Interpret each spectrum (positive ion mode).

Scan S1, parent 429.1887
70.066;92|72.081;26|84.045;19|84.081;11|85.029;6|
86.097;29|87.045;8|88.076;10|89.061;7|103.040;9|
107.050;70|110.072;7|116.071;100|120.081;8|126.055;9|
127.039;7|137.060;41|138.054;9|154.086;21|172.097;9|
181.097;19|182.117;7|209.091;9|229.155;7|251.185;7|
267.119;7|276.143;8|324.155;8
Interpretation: By mass alone: 127.039 C6H7O3+, 126.055 C6H8NO2+, 120.081 C8H10N+, 116.071 C5H10NO2+, 110.072 C5H8N3+, 107.050 C7H7O+, 103.040 C4H7O3+, 89.061 C4H9O2+, 88.076 C4H10NO+, 87.045 C4H7O2+, 86.097 C5H12N+, 85.029 C4H5O2+, 84.081 C5H10N+, 84.045 C4H6NO+, 72.081 C4H10N+. Commonly read as 86.097 (leucine or isoleucine immonium), 84.045 (glutamate or glutamine fragment), though other structures fit. No formula scored well. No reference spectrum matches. RT 8.1 min.

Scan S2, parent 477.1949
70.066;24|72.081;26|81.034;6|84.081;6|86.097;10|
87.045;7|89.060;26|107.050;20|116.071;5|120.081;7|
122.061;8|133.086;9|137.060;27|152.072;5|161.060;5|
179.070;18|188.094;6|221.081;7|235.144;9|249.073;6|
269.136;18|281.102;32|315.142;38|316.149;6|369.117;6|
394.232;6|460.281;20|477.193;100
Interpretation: Losses from the precursor: C6H10O5 to 315.142. By mass alone: 133.086 C6H13O3+, 122.061 C7H8NO+, 120.081 C8H10N+, 116.071 C5H10NO2+, 107.050 C7H7O+, 89.060 C4H9O2+, 87.045 C4H7O2+, 86.097 C5H12N+, 84.081 C5H10N+, 81.034 C5H5O+, 72.081 C4H10N+, 70.066 C4H8N+. Commonly read as 133.086 (polyethylene glycol unit), 120.081 (phenylalanine immonium), 89.060 (polyethylene glycol unit), though other structures fit. No formula scored well. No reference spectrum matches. RT 8.1 min.

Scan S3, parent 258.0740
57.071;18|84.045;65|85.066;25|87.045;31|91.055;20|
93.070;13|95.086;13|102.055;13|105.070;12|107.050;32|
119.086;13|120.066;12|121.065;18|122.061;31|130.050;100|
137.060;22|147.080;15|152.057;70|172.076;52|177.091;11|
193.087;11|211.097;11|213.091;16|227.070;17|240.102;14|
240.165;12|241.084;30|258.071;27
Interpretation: By mass alone: 172.076 C11H10NO+, 130.050 C5H8NO3+, 122.061 C7H8NO+, 121.065 C8H9O+, 120.066 C4H10NO3+, 119.086 C9H11+, 107.050 C7H7O+, 105.070 C8H9+, 102.055 C4H8NO2+, 95.086 C7H11+, 93.070 C7H9+, 91.055 C7H7+, 87.045 C4H7O2+, 85.066 C5H9O+, 84.045 C4H6NO+. Commonly read as 91.055 (benzyl or tropylium), 84.045 (glutamate or glutamine fragment), though other structures fit. No formula scored well. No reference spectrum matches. RT 8.1 min.

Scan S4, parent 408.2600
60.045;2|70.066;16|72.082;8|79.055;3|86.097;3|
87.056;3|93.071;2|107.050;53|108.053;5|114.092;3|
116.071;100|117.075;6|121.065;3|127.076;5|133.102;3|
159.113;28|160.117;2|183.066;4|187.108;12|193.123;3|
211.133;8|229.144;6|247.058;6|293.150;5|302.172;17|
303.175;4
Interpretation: By mass alone: 159.113 C7H15N2O2+, 127.076 C7H11O2+, 116.071 C5H10NO2+, 107.050 C7H7O+, 72.082 C4H10N+, 70.066 C4H8N+. Commonly read as 70.066 (proline immonium), though other structures fit. Candidate ion formulas, none certain: C19H38NO8+ (score 0.48, explains 56%). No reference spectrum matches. RT 8.1 min.

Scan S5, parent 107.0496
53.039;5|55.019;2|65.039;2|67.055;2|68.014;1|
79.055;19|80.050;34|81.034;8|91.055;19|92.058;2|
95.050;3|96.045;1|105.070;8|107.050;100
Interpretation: Ion formula C7H7O+; adduct and structure open. May be an in-source fragment. RT 8.1 min.

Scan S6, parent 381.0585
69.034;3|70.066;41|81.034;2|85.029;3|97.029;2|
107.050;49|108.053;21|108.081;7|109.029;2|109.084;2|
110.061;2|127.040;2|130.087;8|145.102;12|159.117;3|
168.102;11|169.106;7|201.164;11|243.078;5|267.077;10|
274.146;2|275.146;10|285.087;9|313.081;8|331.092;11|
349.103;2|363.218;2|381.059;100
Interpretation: By mass alone: 159.117 C12H15+, 145.102 C11H13+, 130.087 C6H12NO2+, 108.081 C7H10N+, 107.050 C7H7O+, 85.029 C4H5O2+, 70.066 C4H8N+, 69.034 C4H5O+. Commonly read as 70.066 (proline immonium), though other structures fit. No formula scored well. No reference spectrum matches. RT 8.1 min.

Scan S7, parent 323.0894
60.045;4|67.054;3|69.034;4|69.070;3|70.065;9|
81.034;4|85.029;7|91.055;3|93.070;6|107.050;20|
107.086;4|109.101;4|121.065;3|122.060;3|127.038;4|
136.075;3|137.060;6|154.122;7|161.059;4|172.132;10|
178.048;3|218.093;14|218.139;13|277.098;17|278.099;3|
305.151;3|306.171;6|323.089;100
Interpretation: By mass alone: 109.101 C8H13+, 107.086 C8H11+, 107.050 C7H7O+, 93.070 C7H9+, 91.055 C7H7+, 85.029 C4H5O2+, 81.034 C5H5O+, 70.065 C4H8N+, 69.070 C5H9+, 69.034 C4H5O+, 67.054 C5H7+, 60.045 C2H6NO+. Commonly read as 70.065 (proline immonium), though other structures fit. No formula scored well. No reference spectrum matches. RT 8.1 min.

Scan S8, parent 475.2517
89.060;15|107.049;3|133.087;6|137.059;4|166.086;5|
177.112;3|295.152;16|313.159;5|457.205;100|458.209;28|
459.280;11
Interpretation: Tentative composition C21H40NaO10+. The call may need more than this one scan. RT 8.1 min.

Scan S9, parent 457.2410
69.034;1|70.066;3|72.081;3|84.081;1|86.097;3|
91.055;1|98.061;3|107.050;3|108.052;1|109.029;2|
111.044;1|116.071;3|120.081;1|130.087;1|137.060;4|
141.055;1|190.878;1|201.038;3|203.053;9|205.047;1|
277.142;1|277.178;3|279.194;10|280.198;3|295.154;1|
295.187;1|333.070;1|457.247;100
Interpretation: Losses from the precursor: C6H12O6 to 277.178. By mass alone: 141.055 C7H9O3+, 130.087 C6H12NO2+, 116.071 C5H10NO2+, 109.029 C6H5O2+, 107.050 C7H7O+, 98.061 C5H8NO+, 91.055 C7H7+, 86.097 C5H12N+, 84.081 C5H10N+, 72.081 C4H10N+, 70.066 C4H8N+, 69.034 C4H5O+. Commonly read as 86.097 (leucine or isoleucine immonium), 70.066 (proline immonium), though other structures fit. No formula scored well. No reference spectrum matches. RT 8.1 min.

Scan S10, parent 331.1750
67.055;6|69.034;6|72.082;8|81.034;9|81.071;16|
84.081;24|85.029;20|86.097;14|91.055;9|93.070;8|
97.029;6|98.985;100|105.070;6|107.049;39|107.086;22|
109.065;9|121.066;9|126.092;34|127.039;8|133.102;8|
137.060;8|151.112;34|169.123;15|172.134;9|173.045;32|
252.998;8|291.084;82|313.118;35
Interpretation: Losses from the precursor: C6H10O5 to 169.123, C6H12O6 to 151.112. By mass alone: 172.134 C9H18NO2+, 169.123 C10H17O2+, 151.112 C10H15O+, 133.102 C10H13+, 127.039 C6H7O3+, 126.092 C7H12NO+, 121.066 C8H9O+, 109.065 C7H9O+, 107.086 C8H11+, 107.049 C7H7O+, 105.070 C8H9+, 97.029 C5H5O2+, 93.070 C7H9+, 91.055 C7H7+, 86.097 C5H12N+, 85.029 C4H5O2+, 84.081 C5H10N+, 81.071 C6H9+, 81.034 C5H5O+, 69.034 C4H5O+, 67.055 C5H7+. Commonly read as 84.081 (lysine or pipecolate immonium), though other structures fit. No formula scored well. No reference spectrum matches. RT 8.1 min.

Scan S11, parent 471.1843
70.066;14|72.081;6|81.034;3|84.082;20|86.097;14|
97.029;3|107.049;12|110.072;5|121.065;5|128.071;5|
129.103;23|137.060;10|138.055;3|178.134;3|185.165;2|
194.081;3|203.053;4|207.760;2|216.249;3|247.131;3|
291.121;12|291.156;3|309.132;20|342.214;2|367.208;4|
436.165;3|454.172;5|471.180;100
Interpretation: Losses from the precursor: C6H10O5 to 309.132, C6H12O6 to 291.121. By mass alone: 129.103 C6H13N2O+, 128.071 C6H10NO2+, 121.065 C8H9O+, 110.072 C5H8N3+, 107.049 C7H7O+, 97.029 C5H5O2+, 86.097 C5H12N+, 84.082 C5H10N+, 81.034 C5H5O+, 72.081 C4H10N+, 70.066 C4H8N+. Commonly read as 110.072 (histidine immonium), 86.097 (leucine or isoleucine immonium), 84.082 (lysine or pipecolate immonium), though other structures fit. No formula scored well. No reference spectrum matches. RT 8.1 min.

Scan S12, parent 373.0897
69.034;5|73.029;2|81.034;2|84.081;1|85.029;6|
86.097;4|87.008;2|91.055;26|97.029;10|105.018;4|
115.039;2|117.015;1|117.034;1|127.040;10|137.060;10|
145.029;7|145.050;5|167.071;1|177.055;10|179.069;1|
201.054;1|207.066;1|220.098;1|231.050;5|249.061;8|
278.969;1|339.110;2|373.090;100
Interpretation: By mass alone: 137.060 C8H9O2+, 127.040 C6H7O3+, 115.039 C5H7O3+, 105.018 C3H5O4+, 97.029 C5H5O2+, 91.055 C7H7+, 87.008 C3H3O3+, 86.097 C5H12N+, 85.029 C4H5O2+, 81.034 C5H5O+, 73.029 C3H5O2+, 69.034 C4H5O+. Commonly read as 91.055 (benzyl or tropylium), 86.097 (leucine or isoleucine immonium), though other structures fit. No formula scored well. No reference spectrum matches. RT 8.1 min.

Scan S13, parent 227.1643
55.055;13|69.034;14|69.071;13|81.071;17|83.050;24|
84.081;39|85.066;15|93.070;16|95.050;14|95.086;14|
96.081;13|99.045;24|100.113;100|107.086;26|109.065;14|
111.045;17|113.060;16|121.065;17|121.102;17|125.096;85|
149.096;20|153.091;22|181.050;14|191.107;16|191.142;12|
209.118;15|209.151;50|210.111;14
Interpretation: By mass alone: 125.096 C8H13O+, 121.102 C9H13+, 113.060 C6H9O2+, 111.045 C6H7O2+, 109.065 C7H9O+, 107.086 C8H11+, 99.045 C5H7O2+, 95.086 C7H11+, 95.050 C6H7O+, 93.070 C7H9+, 85.066 C5H9O+, 83.050 C5H7O+, 81.071 C6H9+, 69.071 C5H9+. No formula scored well. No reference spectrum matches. RT 8.2 min.

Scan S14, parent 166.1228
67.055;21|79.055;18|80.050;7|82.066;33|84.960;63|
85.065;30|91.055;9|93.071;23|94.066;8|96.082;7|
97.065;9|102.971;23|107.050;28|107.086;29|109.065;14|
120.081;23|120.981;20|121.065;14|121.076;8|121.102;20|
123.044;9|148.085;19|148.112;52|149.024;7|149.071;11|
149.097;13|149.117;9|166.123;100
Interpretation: Ion formula C10H16NO+; adduct and structure open. RT 8.2 min.
Peak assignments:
  166.123 = C10H16NO+ precursor
  149.097 = C10H13O+
  148.112 = C10H14N+
  121.102 = C9H13+
  121.065 = C8H9O+
  120.081 = C8H10N+
  109.065 = C7H9O+
  107.086 = C8H11+
  107.050 = C7H7O+
  97.065 = C6H9O+
  96.082 = C6H10N+
  94.066 = C6H8N+
  93.071 = C7H9+
  91.055 = C7H7+
  85.065 = C5H9O+
  82.066 = C5H8N+
  80.050 = C5H6N+
  79.055 = C6H7+
  67.055 = C5H7+

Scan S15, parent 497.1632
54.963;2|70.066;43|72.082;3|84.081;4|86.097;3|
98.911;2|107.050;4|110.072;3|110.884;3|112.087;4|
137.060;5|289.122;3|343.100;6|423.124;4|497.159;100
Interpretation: By mass alone: 112.087 C5H10N3+, 110.072 C5H8N3+, 107.050 C7H7O+, 86.097 C5H12N+, 84.081 C5H10N+, 72.082 C4H10N+, 70.066 C4H8N+. Commonly read as 70.066 (proline immonium), though other structures fit. No formula scored well. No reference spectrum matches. RT 8.2 min.

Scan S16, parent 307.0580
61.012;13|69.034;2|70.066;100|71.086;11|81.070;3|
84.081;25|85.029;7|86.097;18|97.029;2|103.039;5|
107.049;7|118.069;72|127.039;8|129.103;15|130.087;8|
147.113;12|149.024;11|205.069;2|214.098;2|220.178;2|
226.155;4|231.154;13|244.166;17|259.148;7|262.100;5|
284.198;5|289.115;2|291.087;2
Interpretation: By mass alone: 149.024 C8H5O3+, 130.087 C6H12NO2+, 129.103 C6H13N2O+, 127.039 C6H7O3+, 107.049 C7H7O+, 86.097 C5H12N+, 85.029 C4H5O2+, 84.081 C5H10N+, 71.086 C5H11+. Commonly read as 86.097 (leucine or isoleucine immonium), 84.081 (lysine or pipecolate immonium), though other structures fit. No formula scored well. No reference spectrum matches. RT 8.2 min.

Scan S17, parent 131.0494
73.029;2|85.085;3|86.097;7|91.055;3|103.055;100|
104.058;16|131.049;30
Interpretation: Ion formula C9H7O+; adduct and structure open. A better scan would help confirm this. RT 8.2 min.
Peak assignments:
  131.049 = C9H7O+ precursor
  103.055 = C8H7+

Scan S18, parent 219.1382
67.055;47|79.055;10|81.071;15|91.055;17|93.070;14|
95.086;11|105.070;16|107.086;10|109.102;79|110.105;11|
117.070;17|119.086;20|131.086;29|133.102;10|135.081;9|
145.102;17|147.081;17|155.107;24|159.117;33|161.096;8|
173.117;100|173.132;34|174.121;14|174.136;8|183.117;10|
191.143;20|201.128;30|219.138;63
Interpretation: Ion formula C14H19O2+; adduct and structure open. RT 8.2 min.
Peak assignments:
  219.138 = C14H19O2+ precursor
  201.128 = C14H17O+
  191.143 = C13H19O+
  183.117 = C14H15+
  173.132 = C13H17+
  161.096 = C11H13O+
  159.117 = C12H15+
  155.107 = C9H15O2+
  147.081 = C10H11O+
  145.102 = C11H13+
  135.081 = C9H11O+
  133.102 = C10H13+
  131.086 = C10H11+
  119.086 = C9H11+
  117.070 = C9H9+
  109.102 = C8H13+
  107.086 = C8H11+
  105.070 = C8H9+
  95.086 = C7H11+
  93.070 = C7H9+
  91.055 = C7H7+
  81.071 = C6H9+
  79.055 = C6H7+
  67.055 = C5H7+

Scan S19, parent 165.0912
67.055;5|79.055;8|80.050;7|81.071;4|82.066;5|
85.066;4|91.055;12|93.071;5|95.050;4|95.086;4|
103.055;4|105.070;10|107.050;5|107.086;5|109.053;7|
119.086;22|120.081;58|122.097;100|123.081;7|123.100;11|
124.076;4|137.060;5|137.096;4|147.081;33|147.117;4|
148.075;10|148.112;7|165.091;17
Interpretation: Losses from the precursor: H2O to 147.081, CH2O2 to 119.086, C2H4O2 to 105.070. By mass alone: 147.081 C10H11O+, 137.060 C8H9O2+, 123.081 C8H11O+, 120.081 C8H10N+, 119.086 C9H11+, 107.086 C8H11+, 107.050 C7H7O+, 105.070 C8H9+, 93.071 C7H9+, 91.055 C7H7+, 79.055 C6H7+. Commonly read as 120.081 (phenylalanine immonium), though other structures fit. No formula scored well. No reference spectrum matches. RT 8.2 min.

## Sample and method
Source: Cyrtopodium glutiniferum
MS platform: Q Exactive Plus
Preparation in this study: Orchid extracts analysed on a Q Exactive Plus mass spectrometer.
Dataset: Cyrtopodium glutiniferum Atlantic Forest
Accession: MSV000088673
